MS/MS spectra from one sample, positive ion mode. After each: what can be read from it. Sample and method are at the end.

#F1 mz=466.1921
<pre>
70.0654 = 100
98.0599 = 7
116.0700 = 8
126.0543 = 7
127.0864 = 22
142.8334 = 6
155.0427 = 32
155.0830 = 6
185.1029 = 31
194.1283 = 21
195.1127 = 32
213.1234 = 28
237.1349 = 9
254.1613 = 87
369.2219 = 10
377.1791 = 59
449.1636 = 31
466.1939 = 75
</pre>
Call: By mass alone: 127.0864 C6H11N2O+, 98.0599 C5H8NO+, 70.0654 C4H8N+. Elutes at 58 s.

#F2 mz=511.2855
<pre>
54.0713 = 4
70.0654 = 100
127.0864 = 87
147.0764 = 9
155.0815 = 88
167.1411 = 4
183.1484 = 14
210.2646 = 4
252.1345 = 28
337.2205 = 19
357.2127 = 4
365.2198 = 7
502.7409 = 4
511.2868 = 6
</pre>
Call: Ion C23H39N6O7+, likely [M+H]+ of C23H38N6O7; structure open. Class: Polypeptides. Elutes at 67 s.
Peaks: 511.2868 precursor; 357.2127 C16H29N4O5+; 252.1345 C12H18N3O3+; 183.1484 C10H19N2O+; 155.0815 C7H11N2O2+; 147.0764 C5H11N2O3+; 127.0864 C6H11N2O+; 70.0654 C4H8N+

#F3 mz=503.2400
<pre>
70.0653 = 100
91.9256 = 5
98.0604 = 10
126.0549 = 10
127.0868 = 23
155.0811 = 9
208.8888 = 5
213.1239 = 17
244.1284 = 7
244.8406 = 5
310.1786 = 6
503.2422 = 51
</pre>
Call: By mass alone: 127.0868 C6H11N2O+, 126.0549 C6H8NO2+, 98.0604 C5H8NO+, 70.0653 C4H8N+. Elutes at 77 s.

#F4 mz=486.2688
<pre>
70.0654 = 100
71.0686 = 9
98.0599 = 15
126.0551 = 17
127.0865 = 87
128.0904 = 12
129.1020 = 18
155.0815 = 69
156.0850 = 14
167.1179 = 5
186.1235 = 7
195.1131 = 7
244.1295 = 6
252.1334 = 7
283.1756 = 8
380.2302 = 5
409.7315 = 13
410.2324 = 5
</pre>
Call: By mass alone: 155.0815 C7H11N2O2+, 129.1020 C6H13N2O+, 127.0865 C6H11N2O+, 126.0551 C6H8NO2+, 98.0599 C5H8NO+, 70.0654 C4H8N+. Elutes at 95 s.

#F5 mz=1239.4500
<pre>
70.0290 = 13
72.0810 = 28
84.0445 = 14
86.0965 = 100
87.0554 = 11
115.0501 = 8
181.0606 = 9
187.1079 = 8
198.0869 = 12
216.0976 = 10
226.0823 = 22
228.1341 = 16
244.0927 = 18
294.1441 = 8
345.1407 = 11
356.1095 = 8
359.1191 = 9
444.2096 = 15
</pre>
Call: By mass alone: 115.0501 C4H7N2O2+, 87.0554 C3H7N2O+, 86.0965 C5H12N+, 84.0445 C4H6NO+, 72.0810 C4H10N+, 70.0290 C3H4NO+. Elutes at 145 s.

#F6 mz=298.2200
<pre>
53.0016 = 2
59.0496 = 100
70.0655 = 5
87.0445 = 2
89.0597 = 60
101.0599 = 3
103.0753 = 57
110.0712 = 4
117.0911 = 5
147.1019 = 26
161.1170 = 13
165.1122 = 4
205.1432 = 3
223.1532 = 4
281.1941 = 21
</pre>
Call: Neutral losses: NH3 to 281.1941. By mass alone: 89.0597 C4H9O2+, 70.0655 C4H8N+, 59.0496 C3H7O+. Elutes at 162 s.

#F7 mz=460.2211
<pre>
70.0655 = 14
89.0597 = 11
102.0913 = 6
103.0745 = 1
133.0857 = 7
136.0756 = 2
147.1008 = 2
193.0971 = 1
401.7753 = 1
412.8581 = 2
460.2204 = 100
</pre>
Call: Ion formula probably C22H35KN3O5+. This ion alone may not settle the call. Elutes at 183 s.
Peaks: 460.2204 precursor; 193.0971 C10H13N2O2+; 147.1008 C7H15O3+; 136.0756 C8H10NO+; 103.0745 C5H11O2+; 102.0913 C5H12NO+; 70.0655 C4H8N+

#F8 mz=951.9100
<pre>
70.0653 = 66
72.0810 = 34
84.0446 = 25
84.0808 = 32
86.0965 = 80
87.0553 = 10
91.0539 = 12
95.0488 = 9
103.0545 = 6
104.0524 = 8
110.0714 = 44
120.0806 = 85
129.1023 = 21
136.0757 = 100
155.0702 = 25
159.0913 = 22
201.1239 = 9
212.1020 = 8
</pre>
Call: By mass alone: 159.0913 C10H11N2+, 155.0702 C8H11O3+, 136.0757 C8H10NO+, 129.1023 C6H13N2O+, 120.0806 C8H10N+, 110.0714 C5H8N3+, 103.0545 C8H7+, 91.0539 C7H7+, 87.0553 C3H7N2O+, 86.0965 C5H12N+, 84.0808 C5H10N+, 84.0446 C4H6NO+, 72.0810 C4H10N+, 70.0653 C4H8N+. Elutes at 276 s.

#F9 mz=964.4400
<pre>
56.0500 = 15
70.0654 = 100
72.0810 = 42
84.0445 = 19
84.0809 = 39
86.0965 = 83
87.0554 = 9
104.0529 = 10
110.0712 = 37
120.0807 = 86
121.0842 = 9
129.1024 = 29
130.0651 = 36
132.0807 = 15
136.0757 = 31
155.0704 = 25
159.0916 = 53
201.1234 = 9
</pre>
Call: By mass alone: 159.0916 C10H11N2+, 155.0704 C8H11O3+, 136.0757 C8H10NO+, 132.0807 C9H10N+, 130.0651 C9H8N+, 129.1024 C6H13N2O+, 120.0807 C8H10N+, 110.0712 C5H8N3+, 87.0554 C3H7N2O+, 86.0965 C5H12N+, 84.0809 C5H10N+, 84.0445 C4H6NO+, 72.0810 C4H10N+, 70.0654 C4H8N+, 56.0500 C3H6N+. Elutes at 314 s.

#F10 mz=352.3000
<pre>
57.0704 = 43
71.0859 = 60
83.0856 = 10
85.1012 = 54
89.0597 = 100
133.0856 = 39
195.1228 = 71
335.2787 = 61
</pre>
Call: By mass alone: 133.0856 C6H13O3+, 89.0597 C4H9O2+, 85.1012 C6H13+, 83.0856 C6H11+, 71.0859 C5H11+, 57.0704 C4H9+. Elutes at 351 s.

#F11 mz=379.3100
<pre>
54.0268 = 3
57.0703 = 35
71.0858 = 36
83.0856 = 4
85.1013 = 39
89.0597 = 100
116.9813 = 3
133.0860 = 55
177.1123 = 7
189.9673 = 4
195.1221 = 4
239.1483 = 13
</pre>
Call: By mass alone: 133.0860 C6H13O3+, 89.0597 C4H9O2+, 85.1013 C6H13+, 71.0858 C5H11+, 57.0703 C4H9+. Elutes at 356 s.

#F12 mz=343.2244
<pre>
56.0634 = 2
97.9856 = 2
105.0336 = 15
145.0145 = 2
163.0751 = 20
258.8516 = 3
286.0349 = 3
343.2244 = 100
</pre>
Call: Ion formula probably C17H36KO4+. This ion alone may not settle the call. Elutes at 368 s.

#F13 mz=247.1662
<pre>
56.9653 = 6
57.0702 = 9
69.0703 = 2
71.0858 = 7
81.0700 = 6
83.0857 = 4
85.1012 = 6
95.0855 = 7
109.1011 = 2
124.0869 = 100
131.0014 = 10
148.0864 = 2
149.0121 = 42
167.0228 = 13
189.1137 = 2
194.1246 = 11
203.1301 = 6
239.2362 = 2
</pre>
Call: Ion formula probably C12H19N6+. This ion alone may not settle the call. Elutes at 454 s.
Peaks: 203.1301 C11H15N4+; 124.0869 C6H10N3+; 95.0855 C7H11+; 85.1012 C6H13+; 81.0700 C6H9+; 71.0858 C5H11+; 57.0702 C4H9+

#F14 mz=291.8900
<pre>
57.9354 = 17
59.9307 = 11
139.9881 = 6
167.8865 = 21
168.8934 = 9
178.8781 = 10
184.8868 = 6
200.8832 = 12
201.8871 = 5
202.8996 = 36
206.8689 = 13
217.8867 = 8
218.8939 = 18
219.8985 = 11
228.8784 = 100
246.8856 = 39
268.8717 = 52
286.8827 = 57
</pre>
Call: Likely inorganic or metal-containing ion. Elutes at 714 s.

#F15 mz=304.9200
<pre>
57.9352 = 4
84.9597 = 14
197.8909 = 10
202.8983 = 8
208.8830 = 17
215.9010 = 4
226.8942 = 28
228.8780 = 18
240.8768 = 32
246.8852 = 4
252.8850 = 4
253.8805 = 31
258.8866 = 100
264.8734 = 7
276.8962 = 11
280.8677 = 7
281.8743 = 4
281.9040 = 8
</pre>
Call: Likely inorganic or metal-containing ion. Elutes at 714 s.

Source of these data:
Organism: Homo sapiens
MS platform: Q Exactive
Study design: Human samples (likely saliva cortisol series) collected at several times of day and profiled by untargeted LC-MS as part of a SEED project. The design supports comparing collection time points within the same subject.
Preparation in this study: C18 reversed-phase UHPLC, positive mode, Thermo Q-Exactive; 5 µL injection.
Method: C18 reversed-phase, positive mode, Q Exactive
Time: 16:00
Data set: SEED - - part 1 Jan 2018
Accession: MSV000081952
